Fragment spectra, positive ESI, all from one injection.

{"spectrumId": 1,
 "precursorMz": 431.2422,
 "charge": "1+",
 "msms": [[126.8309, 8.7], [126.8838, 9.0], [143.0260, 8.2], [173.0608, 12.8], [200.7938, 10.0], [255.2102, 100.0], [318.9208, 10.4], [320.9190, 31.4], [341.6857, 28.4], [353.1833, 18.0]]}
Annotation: Tentative composition C25H35O6+. RT 8.7 min.

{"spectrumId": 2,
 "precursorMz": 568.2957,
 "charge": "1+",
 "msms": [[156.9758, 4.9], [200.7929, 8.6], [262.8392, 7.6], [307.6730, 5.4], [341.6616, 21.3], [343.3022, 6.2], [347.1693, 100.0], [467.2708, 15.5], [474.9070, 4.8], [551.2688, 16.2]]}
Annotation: Neutral losses: NH3 to 551.2688. Ranked ion formulas (unconfirmed): C25H46NO13+ (44% of fragment height). If right, neutral C25H42O13, [M+NH4]+. If C25H46NO13+: main product ions: 551.2688 C25H43O13+, 347.1693 C16H27O8+. RT 8.8 min.

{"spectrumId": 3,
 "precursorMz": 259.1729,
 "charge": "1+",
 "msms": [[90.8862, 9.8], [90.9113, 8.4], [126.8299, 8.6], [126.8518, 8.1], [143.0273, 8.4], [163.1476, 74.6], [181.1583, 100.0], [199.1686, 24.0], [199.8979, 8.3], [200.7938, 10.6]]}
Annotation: No annotation. RT 8.8 min.

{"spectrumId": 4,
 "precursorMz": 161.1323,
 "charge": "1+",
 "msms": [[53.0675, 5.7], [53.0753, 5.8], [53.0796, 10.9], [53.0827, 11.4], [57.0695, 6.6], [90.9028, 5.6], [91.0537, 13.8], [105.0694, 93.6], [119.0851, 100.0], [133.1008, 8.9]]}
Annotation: Tentative composition C12H17+. A better scan would help confirm this. RT 8.9 min.
Peaks: 133.1008 C10H13+ loss of C2H4 | 119.0851 C9H11+ loss of C3H6 | 105.0694 C8H9+ loss of C4H8 | 91.0537 C7H7+ loss of C5H10 | 57.0695 C4H9+ loss of C8H8

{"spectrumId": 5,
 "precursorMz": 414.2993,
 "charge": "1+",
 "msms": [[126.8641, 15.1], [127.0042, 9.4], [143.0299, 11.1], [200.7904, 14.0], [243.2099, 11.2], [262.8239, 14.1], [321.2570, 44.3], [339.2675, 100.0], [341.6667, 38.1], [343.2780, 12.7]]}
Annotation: Tentative composition C26H40NO3+. RT 9.0 min.
Peaks: 339.2675 C24H35O+ loss of C2H5NO2 | 321.2570 C24H33+ loss of C2H7NO3 | 243.2099 C18H27+ loss of C8H13NO3

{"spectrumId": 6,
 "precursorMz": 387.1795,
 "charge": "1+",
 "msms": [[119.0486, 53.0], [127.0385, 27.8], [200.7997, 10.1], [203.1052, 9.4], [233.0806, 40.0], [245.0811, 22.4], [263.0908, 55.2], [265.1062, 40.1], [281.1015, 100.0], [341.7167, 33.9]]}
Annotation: C22H27O6+; most likely C22H26O6 as [M+H]+. No structure assigned. RT 9.5 min.
Possible structures for C22H26O6 [M+H]+ (probability): Cc1ccc(C2OC3COC(c4ccc(C)cc4)OC3C(C(O)CO)O2)cc1, p=10% | Cc1ccc(COC2OC3COC(c4ccc(C)cc4)OC3C(O)C2O)cc1, p=5% | none of these, p=85%
Peaks: 281.1015 C14H17O6+ loss of C8H10 | 265.1062 C14H17O5+ loss of C8H10O | 263.0908 C14H15O5+ loss of C8H12O | 245.0811 C14H13O4+ loss of C8H14O2 | 233.0806 C13H13O4+ loss of C9H14O2 | 203.1052 C13H15O2+ loss of C9H12O4 | 127.0385 C6H7O3+ | 119.0486 C8H7O+

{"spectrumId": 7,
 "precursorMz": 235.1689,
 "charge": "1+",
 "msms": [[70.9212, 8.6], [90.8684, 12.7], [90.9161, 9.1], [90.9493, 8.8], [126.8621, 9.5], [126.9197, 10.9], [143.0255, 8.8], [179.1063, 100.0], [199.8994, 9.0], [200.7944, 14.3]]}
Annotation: Tentative composition C15H23O2+. RT 9.6 min.
Peaks: 179.1063 C11H15O2+ loss of C4H8

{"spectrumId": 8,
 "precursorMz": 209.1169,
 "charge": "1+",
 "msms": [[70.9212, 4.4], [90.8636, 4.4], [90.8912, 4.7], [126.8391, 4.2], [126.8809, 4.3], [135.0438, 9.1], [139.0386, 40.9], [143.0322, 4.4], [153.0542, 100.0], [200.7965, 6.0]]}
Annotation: Ion formula C12H17O3+; adduct and structure open. A better scan would help confirm this. RT 9.6 min.
Possible structures for C12H16O3 [M+H]+ (probability): Primin, CCCCCC1=CC(=O)C=C(OC)C1=O, p=10% | none of these, p=90%
Peaks: 153.0542 C8H9O3+ loss of C4H8 | 139.0386 C7H7O3+ loss of C5H10 | 135.0438 C8H7O2+ loss of C4H10O

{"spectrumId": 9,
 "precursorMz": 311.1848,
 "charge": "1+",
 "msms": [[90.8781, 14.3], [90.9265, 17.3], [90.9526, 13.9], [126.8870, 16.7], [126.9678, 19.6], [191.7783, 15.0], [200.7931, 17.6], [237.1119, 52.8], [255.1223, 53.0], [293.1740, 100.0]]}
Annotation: C17H27O5+; most likely C17H26O5 as [M+H]+. No structure assigned. RT 9.7 min.
Peaks: 293.1740 C17H25O4+ loss of H2O | 255.1223 C13H19O5+ loss of C4H8 | 237.1119 C13H17O4+ loss of C4H10O

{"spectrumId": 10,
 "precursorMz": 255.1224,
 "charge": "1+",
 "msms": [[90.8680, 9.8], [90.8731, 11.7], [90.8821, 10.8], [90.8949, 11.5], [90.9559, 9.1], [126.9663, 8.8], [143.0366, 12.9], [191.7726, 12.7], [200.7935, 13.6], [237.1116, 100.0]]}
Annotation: Tentative composition C13H19O5+. RT 9.7 min.
Peaks: 237.1116 C13H17O4+ loss of H2O

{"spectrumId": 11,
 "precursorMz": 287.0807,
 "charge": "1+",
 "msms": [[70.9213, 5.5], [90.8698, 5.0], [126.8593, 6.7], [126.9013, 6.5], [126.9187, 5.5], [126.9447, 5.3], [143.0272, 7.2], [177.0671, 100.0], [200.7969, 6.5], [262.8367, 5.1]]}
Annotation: Tentative composition C9H21O6P2+. RT 9.9 min.
Possible structures for C9H20O6P2 [M+H]+ (probability): CCC1(COP(C)(=O)OC)COP(C)(=O)OC1, p=40% | none of these, p=60%
Peaks: 177.0671 C7H14O3P+ loss of C2H7O3P

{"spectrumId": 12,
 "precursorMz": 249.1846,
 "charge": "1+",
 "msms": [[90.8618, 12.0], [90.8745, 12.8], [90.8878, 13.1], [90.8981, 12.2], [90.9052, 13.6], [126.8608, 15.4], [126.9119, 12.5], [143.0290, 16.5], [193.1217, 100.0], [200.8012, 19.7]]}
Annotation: Tentative composition C16H25O2+. Much of the strong signal is not assigned to this ion. RT 10.7 min.

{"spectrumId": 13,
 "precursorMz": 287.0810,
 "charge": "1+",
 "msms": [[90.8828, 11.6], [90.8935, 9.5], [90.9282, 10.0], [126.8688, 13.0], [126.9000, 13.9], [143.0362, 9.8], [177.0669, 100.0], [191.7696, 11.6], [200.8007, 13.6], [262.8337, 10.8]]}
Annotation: Tentative composition C9H21O6P2+. A better scan would help confirm this. RT 10.7 min.
Possible structures for C9H20O6P2 [M+H]+ (probability): CCC1(COP(C)(=O)OC)COP(C)(=O)OC1, p=25% | none of these, p=75%
Peaks: 177.0669 C7H14O3P+ loss of C2H7O3P

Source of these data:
Source: Homo sapiens
Instrument: LTQ Orbitrap
Study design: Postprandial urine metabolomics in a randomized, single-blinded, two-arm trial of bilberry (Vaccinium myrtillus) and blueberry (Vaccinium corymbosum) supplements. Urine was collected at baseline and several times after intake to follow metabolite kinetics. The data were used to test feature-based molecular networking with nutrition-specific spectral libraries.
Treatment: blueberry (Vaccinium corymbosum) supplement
Time: 360 min
Material: urine
Method: positive ionization, DDA, LTQ Orbitrap
Study: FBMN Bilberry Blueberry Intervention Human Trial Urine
